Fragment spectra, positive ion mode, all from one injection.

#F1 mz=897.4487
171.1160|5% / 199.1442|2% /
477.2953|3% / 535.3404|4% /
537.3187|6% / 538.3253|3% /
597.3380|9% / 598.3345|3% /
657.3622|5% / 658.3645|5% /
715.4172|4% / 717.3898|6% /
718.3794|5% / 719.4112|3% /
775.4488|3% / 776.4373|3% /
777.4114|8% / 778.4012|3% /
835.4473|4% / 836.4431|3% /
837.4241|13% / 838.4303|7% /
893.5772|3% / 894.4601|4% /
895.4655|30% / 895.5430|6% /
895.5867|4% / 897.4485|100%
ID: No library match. No confident formula. Neutral losses: C2H4O2 to 837.4241. Small ions: 171.1160 C13H15+. It comes off at 391 s.

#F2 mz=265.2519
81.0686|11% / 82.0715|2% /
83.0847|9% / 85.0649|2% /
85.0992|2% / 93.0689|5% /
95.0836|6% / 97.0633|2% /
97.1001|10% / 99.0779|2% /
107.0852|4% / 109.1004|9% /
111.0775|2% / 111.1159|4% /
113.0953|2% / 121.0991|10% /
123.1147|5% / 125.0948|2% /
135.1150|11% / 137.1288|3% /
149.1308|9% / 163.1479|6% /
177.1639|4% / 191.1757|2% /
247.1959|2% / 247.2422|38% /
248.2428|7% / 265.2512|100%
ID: Peaks explained: 135.1150 C10H15+, 121.0991 C9H13+, 97.1001 C7H13+, 81.0686 C6H9+. Composition C18H33O+; not identified further. Class: Fatty Acyls. It comes off at 388 s.

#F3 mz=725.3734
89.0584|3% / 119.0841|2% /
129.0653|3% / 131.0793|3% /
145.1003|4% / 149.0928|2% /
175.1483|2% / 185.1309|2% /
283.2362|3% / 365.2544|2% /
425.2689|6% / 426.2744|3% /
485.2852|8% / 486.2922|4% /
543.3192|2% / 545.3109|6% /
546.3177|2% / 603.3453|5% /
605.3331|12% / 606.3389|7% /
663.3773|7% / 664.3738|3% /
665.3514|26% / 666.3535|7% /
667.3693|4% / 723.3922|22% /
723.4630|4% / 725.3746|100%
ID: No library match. No confident formula. Neutral losses: C2H4O2 to 665.3514. Small ions: 145.1003 C11H13+, 119.0841 C9H11+, 89.0584 C4H9O2+. It comes off at 394 s.

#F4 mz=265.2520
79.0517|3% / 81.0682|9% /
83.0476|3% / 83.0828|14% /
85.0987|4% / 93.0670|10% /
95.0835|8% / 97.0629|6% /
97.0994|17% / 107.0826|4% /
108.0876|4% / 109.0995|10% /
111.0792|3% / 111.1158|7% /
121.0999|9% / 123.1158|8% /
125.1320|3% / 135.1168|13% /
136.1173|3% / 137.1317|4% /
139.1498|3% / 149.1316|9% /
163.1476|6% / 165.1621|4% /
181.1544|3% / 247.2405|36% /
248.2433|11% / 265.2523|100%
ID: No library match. No confident formula. Neutral losses: H2O to 247.2405. Small ions: 163.1476 C12H19+, 149.1316 C11H17+, 137.1317 C10H17+, 123.1158 C9H15+, 121.0999 C9H13+, 111.1158 C8H15+, 109.0995 C8H13+, 97.0994 C7H13+. It comes off at 386 s.

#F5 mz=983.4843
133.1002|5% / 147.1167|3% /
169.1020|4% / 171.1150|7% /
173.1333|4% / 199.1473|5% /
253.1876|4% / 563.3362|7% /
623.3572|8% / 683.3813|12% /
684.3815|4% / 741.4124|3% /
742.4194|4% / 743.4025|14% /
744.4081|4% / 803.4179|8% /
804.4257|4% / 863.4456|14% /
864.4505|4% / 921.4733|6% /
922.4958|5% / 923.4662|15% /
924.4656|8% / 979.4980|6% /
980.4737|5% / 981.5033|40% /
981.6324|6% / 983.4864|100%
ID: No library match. No confident formula. Neutral losses: C6H12O6 to 803.4179. Small ions: 171.1150 C13H15+, 133.1002 C10H13+. It comes off at 394 s.

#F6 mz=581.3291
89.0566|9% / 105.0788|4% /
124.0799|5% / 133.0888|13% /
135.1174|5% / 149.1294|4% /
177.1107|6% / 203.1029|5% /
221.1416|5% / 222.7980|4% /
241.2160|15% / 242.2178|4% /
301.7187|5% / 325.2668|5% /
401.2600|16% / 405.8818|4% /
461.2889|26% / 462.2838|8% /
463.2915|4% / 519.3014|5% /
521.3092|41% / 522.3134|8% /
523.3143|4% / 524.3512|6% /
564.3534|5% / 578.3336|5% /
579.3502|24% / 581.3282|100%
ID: Ion formula probably C31H49O10+. This scan alone may not settle the call. It comes off at 394 s.

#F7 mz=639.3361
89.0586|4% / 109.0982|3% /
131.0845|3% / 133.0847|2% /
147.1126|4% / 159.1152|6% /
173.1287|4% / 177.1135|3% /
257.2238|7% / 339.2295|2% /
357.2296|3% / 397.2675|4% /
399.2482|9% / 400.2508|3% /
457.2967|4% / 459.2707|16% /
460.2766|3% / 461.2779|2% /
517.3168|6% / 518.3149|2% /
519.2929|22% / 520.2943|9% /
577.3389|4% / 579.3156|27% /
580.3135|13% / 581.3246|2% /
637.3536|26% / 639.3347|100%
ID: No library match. No confident formula. Neutral losses: C6H12O6 to 459.2707. Small ions: 159.1152 C12H15+, 131.0845 C10H11+, 89.0586 C4H9O2+. Often a marker: 89.0586 (polyethylene glycol unit); isomers are possible. It comes off at 391 s.

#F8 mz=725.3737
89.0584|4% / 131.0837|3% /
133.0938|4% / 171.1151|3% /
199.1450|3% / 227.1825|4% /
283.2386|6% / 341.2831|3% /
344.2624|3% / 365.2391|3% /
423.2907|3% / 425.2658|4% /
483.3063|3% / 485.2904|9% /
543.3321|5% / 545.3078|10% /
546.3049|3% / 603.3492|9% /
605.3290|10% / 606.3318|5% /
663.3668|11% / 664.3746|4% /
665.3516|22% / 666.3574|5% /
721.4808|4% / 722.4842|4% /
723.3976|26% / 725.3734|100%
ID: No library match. No confident formula. Neutral losses: C2H4O2 to 665.3516, C6H12O6 to 545.3078. Small ions: 171.1151 C13H15+, 131.0837 C10H11+, 89.0584 C4H9O2+. Often a marker: 89.0584 (polyethylene glycol unit); isomers are possible. It comes off at 392 s.

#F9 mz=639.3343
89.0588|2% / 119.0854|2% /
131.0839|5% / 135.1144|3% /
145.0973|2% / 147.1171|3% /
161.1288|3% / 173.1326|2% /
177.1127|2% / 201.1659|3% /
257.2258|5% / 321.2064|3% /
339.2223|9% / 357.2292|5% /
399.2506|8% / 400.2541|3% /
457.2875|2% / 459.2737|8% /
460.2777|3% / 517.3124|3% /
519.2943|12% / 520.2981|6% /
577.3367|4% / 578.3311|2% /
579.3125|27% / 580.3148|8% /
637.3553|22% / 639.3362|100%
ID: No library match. No confident formula. Neutral losses: C2H4O2 to 579.3125. Small ions: 131.0839 C10H11+, 119.0854 C9H11+, 89.0588 C4H9O2+. It comes off at 389 s.

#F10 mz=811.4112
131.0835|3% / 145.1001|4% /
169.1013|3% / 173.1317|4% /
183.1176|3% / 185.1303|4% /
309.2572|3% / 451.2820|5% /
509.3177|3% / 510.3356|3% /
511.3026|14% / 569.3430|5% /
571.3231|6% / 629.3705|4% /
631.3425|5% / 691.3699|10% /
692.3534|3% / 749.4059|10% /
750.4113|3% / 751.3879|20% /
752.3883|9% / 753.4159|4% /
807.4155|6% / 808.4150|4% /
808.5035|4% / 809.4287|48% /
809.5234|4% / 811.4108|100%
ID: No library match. No confident formula. Neutral losses: C2H4O2 to 751.3879, C6H12O6 to 631.3425. Small ions: 173.1317 C13H17+, 145.1001 C11H13+, 131.0835 C10H11+. It comes off at 391 s.

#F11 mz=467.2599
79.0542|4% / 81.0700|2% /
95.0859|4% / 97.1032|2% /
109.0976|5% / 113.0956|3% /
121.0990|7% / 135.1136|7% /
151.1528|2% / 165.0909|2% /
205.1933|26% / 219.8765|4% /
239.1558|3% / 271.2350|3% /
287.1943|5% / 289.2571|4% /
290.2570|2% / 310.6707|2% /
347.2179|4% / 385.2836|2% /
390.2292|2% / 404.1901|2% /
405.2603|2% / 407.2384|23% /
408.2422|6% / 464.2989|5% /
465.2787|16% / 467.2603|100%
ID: Ion formula probably C23H40NaO8+. It comes off at 392 s.

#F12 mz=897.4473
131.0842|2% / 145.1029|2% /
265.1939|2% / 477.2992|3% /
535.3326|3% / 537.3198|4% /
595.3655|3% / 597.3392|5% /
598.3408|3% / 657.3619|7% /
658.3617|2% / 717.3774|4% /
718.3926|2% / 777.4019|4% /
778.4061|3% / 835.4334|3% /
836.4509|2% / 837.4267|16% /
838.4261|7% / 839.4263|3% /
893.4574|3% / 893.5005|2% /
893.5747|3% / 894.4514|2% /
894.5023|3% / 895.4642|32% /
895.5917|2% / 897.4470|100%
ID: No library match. No confident formula. Neutral losses: C6H12O6 to 717.3774. Small ions: 131.0842 C10H11+. It comes off at 392 s.

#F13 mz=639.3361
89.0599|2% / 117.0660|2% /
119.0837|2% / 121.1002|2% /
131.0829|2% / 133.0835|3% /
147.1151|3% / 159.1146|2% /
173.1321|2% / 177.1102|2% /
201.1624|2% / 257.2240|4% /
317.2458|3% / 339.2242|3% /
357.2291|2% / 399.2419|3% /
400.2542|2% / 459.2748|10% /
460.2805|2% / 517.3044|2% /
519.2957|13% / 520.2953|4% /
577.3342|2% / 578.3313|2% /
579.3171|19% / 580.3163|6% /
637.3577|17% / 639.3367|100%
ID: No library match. No confident formula. Small ions: 159.1146 C12H15+, 147.1151 C11H15+, 121.1002 C9H13+, 119.0837 C9H11+, 89.0599 C4H9O2+. It comes off at 390 s.

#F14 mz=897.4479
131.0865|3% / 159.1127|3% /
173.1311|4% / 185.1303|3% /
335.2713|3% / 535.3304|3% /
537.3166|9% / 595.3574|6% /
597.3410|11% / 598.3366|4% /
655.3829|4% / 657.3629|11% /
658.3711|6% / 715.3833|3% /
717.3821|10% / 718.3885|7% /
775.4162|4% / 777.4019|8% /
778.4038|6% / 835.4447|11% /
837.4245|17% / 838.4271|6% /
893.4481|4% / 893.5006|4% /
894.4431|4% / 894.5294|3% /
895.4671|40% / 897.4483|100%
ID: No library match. No confident formula. Neutral losses: C2H4O2 to 837.4245, C6H12O6 to 717.3821. Small ions: 173.1311 C13H17+. It comes off at 390 s.

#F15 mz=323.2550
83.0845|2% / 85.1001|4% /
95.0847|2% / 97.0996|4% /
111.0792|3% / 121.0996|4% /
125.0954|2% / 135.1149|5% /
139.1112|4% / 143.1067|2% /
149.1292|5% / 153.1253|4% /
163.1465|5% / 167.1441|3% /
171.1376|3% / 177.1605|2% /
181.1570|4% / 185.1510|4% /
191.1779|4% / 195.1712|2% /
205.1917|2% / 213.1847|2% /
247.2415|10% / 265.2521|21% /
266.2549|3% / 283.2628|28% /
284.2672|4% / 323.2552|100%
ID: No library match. No confident formula. Small ions: 163.1465 C12H19+, 135.1149 C10H15+, 121.0996 C9H13+, 97.0996 C7H13+, 95.0847 C7H11+, 85.1001 C6H13+, 83.0845 C6H11+. It comes off at 387 s.

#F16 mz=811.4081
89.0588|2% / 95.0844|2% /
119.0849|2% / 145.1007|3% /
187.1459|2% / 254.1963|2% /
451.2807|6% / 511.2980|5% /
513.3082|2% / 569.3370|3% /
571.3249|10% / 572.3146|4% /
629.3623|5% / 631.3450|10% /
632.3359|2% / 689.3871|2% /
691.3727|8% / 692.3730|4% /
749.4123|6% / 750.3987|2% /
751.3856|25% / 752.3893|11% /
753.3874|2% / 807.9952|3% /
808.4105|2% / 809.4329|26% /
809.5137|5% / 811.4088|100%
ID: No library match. No confident formula. Neutral losses: C2H4O2 to 751.3856, C6H12O6 to 631.3450. Small ions: 145.1007 C11H13+, 119.0849 C9H11+, 95.0844 C7H11+, 89.0588 C4H9O2+. It comes off at 390 s.

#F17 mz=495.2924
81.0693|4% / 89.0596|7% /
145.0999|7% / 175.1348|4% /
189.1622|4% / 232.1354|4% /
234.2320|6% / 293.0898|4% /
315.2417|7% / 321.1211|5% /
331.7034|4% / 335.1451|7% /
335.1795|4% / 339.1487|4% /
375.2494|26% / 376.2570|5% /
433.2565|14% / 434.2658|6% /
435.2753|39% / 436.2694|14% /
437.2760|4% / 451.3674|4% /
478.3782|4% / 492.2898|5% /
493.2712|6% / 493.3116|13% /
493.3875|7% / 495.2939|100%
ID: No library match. No confident formula. Small ions: 145.0999 C11H13+, 89.0596 C4H9O2+, 81.0693 C6H9+. Often a marker: 89.0596 (polyethylene glycol unit); isomers are possible. It comes off at 393 s.

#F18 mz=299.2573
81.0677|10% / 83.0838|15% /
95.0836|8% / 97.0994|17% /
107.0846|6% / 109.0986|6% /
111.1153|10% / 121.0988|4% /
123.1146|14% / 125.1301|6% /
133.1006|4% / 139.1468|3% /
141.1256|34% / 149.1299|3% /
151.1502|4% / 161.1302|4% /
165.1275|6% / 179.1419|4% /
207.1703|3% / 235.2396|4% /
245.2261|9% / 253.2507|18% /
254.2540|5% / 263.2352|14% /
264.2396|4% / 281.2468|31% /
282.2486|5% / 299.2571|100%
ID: Composition C18H35O3+; not identified further. This scan alone may not settle the call. It comes off at 396 s.

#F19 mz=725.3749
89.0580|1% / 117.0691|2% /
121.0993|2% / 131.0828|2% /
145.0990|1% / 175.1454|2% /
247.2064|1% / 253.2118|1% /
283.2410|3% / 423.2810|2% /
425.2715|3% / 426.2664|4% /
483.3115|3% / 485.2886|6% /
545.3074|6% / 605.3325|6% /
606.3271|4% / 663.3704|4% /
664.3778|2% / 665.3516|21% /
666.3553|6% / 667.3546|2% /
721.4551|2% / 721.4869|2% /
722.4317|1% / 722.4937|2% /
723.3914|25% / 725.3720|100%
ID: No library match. No confident formula. Neutral losses: C2H4O2 to 665.3516, C6H12O6 to 545.3074. Small ions: 145.0990 C11H13+, 121.0993 C9H13+, 117.0691 C9H9+, 89.0580 C4H9O2+. It comes off at 393 s.

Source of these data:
Organism: Homo sapiens
MS platform: maXis
Study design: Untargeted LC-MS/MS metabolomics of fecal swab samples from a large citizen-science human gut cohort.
Material: feces
Clinical group: unhealthy (not otherwise specified)
Extract: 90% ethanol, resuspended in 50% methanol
Dataset: AmericanGut3K dataset
Tags: Fecal
Repository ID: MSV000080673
